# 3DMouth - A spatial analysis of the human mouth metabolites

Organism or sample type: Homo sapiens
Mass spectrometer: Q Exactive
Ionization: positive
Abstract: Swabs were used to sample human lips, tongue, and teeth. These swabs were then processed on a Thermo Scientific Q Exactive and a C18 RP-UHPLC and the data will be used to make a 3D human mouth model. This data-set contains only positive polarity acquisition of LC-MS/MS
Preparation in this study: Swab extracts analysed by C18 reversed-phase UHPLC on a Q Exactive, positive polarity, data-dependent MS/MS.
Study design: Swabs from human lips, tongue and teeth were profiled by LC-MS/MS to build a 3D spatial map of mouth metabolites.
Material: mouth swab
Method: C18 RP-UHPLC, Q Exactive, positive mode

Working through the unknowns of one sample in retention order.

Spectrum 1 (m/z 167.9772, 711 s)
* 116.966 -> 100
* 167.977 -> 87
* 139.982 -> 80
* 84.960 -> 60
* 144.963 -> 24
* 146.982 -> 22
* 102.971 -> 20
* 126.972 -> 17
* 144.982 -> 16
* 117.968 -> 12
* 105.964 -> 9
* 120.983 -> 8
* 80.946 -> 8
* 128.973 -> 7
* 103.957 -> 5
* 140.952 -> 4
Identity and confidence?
Likely inorganic or metal-containing ion. Estimated probability 0.80.

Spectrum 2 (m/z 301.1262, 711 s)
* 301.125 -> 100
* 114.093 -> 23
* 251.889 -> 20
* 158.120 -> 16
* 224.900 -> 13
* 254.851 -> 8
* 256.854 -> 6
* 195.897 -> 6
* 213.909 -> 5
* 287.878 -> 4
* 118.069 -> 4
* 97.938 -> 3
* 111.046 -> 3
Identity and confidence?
By mass alone: 114.093 C6H12NO+, 111.046 C6H7O2+. No formula scored well. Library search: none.

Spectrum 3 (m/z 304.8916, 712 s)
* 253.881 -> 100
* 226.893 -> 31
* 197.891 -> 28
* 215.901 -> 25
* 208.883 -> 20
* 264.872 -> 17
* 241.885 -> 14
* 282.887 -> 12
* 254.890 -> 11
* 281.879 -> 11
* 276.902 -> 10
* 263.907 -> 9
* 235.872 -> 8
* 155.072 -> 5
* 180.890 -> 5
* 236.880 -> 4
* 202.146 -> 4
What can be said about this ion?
Likely inorganic or metal-containing ion. Estimated probability 0.80.
